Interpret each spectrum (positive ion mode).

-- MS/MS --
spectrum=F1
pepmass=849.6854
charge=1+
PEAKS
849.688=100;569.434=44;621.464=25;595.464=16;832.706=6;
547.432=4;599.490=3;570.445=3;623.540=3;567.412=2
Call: The ion is C53H94NaO6+. A better scan would help confirm this. RT 68.5 min.

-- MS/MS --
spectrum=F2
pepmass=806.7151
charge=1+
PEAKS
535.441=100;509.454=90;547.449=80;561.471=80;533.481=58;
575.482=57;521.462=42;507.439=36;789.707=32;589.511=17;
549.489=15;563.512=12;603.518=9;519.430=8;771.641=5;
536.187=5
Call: The ion is C50H96NO6+. RT 68.6 min.

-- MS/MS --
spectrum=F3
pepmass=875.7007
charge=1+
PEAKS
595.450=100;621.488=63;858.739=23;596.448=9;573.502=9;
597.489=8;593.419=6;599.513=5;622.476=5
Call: The ion is C55H96NaO6+. A better scan would help confirm this. RT 68.6 min.

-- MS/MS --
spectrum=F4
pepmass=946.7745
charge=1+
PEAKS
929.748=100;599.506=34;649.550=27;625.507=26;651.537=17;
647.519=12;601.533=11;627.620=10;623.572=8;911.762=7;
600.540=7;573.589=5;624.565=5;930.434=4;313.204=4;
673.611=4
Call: Tentative composition C61H104NO6+. RT 68.8 min.

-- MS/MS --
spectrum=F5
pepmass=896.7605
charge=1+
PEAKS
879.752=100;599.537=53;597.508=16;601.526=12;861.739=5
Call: The ion is C57H102NO6+. RT 68.9 min.

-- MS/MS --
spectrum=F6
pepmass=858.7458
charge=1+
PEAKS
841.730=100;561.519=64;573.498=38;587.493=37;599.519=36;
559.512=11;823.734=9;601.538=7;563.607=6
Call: Tentative composition C54H100NO6+. RT 68.9 min.

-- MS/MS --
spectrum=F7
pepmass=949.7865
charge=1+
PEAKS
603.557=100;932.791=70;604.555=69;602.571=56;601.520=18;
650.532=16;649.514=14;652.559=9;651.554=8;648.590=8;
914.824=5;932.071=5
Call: Tentative composition C60H105N2O6+. Another ion of the same compound would help confirm this. RT 69.0 min.

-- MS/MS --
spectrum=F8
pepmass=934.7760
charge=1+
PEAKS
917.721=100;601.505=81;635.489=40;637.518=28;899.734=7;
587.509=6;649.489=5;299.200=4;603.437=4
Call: The ion is C60H104NO6+. RT 69.0 min.

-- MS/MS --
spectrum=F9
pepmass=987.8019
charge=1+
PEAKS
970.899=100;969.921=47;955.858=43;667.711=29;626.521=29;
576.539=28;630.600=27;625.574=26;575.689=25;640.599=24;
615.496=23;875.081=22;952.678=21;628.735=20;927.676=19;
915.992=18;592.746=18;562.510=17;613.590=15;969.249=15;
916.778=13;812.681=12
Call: Tentative composition C63H107N2O6+. Another ion of the same compound would help confirm this. RT 69.0 min.

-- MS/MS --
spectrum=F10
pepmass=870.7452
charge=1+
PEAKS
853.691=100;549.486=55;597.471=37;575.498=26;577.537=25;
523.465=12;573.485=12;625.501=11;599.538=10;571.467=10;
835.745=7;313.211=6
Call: The ion is C55H100NO6+. Likely class: Glycerolipids. RT 69.1 min.

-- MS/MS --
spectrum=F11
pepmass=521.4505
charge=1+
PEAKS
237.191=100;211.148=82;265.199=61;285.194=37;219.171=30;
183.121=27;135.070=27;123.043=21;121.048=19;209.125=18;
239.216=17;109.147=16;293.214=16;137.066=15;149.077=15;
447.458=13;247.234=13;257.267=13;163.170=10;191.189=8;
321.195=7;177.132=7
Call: The ion is C33H61O4+. A better scan would help confirm this. RT 69.1 min.

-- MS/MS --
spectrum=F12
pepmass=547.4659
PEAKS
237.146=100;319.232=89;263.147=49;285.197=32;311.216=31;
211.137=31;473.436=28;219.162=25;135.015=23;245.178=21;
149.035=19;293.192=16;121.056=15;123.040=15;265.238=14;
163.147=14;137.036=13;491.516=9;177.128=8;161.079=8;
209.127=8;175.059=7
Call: The ion is C35H63O4+. A better scan would help confirm this. Some main peaks are unassigned, so the spectrum may be mixed. RT 69.1 min.

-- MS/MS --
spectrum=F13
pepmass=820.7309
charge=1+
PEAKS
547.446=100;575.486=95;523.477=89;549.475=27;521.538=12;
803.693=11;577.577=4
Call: The ion is C51H98NO6+. RT 69.2 min.

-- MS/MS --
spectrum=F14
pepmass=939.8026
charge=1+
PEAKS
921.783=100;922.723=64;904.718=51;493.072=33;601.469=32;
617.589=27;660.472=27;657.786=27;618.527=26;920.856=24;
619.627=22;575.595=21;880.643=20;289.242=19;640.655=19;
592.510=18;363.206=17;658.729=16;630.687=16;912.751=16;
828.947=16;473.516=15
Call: Tentative composition C59H107N2O6+. Another ion of the same compound would help confirm this. RT 69.5 min.

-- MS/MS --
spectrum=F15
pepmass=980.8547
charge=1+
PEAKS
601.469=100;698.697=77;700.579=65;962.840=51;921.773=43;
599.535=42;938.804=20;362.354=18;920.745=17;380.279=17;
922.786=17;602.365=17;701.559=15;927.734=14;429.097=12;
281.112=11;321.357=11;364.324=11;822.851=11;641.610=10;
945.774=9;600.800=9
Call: Tentative composition C63H114NO6+. RT 69.5 min.

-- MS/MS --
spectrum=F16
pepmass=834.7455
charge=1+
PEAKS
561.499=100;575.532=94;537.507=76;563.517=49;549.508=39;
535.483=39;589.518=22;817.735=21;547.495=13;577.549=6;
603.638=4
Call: The ion is C52H100NO6+. A better scan would help confirm this. RT 69.6 min.

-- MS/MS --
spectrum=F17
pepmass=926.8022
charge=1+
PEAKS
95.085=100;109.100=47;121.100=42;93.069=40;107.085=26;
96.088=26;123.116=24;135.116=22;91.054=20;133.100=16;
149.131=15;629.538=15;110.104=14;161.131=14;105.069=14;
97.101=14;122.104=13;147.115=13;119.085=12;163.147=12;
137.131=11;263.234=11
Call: Tentative composition C59H106NO6+. RT 69.6 min.

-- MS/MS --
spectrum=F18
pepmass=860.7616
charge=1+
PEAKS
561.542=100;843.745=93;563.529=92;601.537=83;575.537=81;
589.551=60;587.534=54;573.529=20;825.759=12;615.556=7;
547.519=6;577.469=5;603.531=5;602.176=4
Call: Tentative composition C54H102NO6+. RT 69.6 min.

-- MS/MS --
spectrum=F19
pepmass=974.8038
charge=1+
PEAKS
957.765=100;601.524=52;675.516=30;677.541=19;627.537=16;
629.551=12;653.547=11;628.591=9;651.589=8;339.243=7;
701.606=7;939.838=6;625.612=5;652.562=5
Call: The ion is C63H108NO6+. A better scan would help confirm this. RT 69.7 min.

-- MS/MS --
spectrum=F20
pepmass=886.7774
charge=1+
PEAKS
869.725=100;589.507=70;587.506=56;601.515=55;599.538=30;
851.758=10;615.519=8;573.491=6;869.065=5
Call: The ion is C56H104NO6+. RT 69.7 min.

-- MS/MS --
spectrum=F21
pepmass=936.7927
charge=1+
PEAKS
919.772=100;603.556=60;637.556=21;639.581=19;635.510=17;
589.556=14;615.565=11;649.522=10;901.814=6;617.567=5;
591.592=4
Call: Tentative composition C60H106NO6+. RT 69.8 min.

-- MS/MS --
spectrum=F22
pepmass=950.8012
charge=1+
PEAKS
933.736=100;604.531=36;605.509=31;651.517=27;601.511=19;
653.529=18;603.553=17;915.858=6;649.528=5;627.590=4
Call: Tentative composition C61H106NO6+. The selected precursor is its M+2 isotope peak. RT 69.9 min.

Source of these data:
Organism: Mus musculus
Material: lung
Method: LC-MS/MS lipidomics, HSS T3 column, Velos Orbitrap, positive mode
Strain: C57BL/6J
Data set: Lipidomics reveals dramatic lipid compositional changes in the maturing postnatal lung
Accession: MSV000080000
